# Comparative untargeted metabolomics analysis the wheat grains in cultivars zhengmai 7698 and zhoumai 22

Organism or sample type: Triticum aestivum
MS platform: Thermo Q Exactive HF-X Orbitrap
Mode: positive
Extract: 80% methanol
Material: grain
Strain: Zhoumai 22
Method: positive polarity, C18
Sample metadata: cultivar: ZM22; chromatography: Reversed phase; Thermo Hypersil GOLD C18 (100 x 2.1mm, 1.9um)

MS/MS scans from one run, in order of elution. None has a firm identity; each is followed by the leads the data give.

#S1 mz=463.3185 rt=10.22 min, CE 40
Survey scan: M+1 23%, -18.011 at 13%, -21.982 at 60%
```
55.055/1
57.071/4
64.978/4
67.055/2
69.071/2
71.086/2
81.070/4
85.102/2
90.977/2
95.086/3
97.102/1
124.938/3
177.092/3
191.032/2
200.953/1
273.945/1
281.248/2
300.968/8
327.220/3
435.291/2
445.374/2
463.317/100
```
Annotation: By mass alone: 95.086 C7H11+, 81.070 C6H9+, 57.071 C4H9+.

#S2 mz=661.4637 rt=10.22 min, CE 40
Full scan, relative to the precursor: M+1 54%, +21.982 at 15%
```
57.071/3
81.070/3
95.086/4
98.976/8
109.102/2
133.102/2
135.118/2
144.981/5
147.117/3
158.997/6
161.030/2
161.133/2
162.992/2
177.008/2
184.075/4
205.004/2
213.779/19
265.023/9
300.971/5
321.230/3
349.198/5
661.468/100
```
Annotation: Ion C37H66NaO8+, likely [M+Na]+ of C37H66O8; structure open.

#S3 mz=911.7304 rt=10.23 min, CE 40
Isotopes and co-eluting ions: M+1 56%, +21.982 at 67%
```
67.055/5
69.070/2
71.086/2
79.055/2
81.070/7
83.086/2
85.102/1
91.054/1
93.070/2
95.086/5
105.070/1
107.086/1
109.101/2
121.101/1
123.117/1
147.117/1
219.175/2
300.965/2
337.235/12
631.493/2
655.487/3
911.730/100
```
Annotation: Tentative composition C55H100NaO8+.

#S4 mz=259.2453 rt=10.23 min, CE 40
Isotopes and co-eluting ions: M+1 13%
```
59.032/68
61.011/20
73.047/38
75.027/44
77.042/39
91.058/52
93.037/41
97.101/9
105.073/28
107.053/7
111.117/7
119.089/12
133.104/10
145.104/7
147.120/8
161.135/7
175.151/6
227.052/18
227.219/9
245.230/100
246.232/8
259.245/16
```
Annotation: Not annotated.

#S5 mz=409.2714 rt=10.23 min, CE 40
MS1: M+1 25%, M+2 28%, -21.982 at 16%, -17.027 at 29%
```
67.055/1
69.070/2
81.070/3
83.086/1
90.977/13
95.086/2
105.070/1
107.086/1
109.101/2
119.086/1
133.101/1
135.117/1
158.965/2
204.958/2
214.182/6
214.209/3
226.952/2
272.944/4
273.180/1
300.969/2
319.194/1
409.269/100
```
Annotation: By mass alone: 95.086 C7H11+, 81.070 C6H9+, 69.070 C5H9+.

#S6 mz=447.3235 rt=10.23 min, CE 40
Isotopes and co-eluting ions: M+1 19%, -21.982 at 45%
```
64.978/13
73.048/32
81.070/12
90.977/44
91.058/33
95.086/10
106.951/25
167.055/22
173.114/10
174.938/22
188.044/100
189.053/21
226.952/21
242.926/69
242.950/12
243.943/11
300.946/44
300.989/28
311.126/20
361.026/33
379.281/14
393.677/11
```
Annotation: By mass alone: 95.086 C7H11+, 81.070 C6H9+.

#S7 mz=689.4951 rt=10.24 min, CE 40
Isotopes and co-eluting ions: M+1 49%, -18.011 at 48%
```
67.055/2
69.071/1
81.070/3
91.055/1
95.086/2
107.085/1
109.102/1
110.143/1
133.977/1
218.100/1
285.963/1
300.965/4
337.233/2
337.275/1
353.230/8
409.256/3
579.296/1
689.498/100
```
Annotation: Ion C39H70NaO8+, likely [M+Na]+ of C39H70O8; structure open.

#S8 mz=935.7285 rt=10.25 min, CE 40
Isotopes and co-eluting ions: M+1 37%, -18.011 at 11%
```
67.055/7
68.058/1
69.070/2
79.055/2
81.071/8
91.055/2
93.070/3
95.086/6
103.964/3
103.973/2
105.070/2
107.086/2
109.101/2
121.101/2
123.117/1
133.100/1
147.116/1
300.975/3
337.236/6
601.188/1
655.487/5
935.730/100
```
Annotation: Tentative composition C57H100NaO8+.

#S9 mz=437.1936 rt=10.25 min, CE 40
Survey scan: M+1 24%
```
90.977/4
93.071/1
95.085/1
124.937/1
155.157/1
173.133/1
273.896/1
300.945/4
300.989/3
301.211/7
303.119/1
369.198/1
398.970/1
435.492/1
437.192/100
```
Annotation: By mass alone: 173.133 C13H17+, 95.085 C7H11+, 93.071 C7H9+.

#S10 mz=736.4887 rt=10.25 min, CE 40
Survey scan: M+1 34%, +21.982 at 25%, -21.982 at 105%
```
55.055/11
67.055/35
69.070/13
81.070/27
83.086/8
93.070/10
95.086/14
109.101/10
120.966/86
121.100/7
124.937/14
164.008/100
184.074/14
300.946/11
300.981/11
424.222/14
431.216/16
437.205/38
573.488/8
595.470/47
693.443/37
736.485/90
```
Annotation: Losses from the precursor: C2H8NO4P to 595.470. By mass alone: 95.086 C7H11+, 81.070 C6H9+, 67.055 C5H7+.

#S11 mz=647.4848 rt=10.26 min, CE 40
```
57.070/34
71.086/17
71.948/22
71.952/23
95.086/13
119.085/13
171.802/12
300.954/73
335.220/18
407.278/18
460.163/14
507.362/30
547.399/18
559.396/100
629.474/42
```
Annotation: Losses from the precursor: H2O to 629.474. By mass alone: 95.086 C7H11+, 71.086 C5H11+, 57.070 C4H9+. The spectrum may be mixed.

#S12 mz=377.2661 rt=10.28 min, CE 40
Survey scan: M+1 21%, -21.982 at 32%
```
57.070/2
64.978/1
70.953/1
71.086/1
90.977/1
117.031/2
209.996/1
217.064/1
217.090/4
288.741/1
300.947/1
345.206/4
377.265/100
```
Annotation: By mass alone: 71.086 C5H11+, 57.070 C4H9+.

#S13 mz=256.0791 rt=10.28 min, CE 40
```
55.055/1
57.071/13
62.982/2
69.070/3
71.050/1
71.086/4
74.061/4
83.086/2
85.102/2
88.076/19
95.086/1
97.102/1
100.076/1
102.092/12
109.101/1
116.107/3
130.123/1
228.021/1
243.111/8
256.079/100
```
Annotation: By mass alone: 102.092 C5H12NO+, 88.076 C4H10NO+, 57.071 C4H9+. Ranked ion formulas (unconfirmed): C15H14NOS+, score 0.61; C9H15NNaO6+, score 0.38. If right, neutral C15H13NOS, [M+H]+. The spectrum may be mixed.

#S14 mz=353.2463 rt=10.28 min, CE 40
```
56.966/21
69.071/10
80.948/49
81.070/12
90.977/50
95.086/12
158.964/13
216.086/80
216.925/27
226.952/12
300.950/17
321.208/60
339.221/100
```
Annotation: By mass alone: 95.086 C7H11+, 81.070 C6H9+, 69.071 C5H9+. The spectrum may be mixed.

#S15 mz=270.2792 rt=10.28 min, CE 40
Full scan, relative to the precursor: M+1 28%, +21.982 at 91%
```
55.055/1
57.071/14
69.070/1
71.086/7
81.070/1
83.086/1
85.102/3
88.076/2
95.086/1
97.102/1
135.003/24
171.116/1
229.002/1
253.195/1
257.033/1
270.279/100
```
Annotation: Tentative composition C17H36NO+.

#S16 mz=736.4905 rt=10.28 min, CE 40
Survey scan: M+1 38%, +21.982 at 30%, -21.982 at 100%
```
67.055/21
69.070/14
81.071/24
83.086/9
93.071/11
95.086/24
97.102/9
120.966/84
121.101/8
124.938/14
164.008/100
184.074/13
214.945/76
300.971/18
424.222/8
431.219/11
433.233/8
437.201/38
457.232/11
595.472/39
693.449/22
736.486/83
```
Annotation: Losses from the precursor: C2H8NO4P to 595.472. By mass alone: 95.086 C7H11+, 81.071 C6H9+, 67.055 C5H7+.

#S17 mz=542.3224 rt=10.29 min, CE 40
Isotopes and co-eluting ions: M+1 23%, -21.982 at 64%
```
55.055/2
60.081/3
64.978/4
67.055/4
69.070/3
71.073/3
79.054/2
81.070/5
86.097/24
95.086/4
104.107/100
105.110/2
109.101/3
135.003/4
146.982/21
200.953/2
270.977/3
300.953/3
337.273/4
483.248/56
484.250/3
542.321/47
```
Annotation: Ion C26H50NNaO7P+, likely [M+Na]+ of C26H50NO7P; structure open. Likely class: Glycerophospholipids.

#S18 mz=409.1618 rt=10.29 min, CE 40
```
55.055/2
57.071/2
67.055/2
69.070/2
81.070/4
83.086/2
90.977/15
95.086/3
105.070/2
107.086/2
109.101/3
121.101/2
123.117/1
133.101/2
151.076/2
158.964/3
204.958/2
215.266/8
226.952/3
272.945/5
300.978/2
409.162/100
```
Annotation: Tentative composition C22H26NaO6+. A better scan would help confirm this. The spectrum may be mixed.

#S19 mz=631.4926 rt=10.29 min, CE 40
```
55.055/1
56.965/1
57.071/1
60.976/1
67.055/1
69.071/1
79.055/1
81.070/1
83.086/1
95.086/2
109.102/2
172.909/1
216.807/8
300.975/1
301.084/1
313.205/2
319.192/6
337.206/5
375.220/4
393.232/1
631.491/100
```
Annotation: Ion formula C37H68NaO6+; adduct and structure open. A better scan would help confirm this. The spectrum may be mixed.

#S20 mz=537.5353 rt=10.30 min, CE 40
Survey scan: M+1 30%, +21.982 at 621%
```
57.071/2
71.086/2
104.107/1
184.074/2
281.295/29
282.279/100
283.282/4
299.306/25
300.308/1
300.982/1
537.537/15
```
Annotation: Ion formula C34H69N2O2+; adduct and structure open.

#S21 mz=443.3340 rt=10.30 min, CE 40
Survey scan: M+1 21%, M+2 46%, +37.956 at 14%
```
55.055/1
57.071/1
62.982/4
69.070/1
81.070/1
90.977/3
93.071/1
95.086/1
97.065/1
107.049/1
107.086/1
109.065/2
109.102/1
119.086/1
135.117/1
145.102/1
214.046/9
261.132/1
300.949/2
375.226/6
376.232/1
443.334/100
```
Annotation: By mass alone: 109.065 C7H9O+, 97.065 C6H9O+, 95.086 C7H11+.

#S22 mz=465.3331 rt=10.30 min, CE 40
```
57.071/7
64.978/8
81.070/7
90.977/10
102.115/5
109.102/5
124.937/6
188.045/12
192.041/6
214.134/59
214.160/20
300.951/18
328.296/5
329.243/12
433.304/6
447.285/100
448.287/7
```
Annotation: Tentative composition C29H46NaO3+. Another ion of the same compound would help confirm this. The spectrum may be mixed.
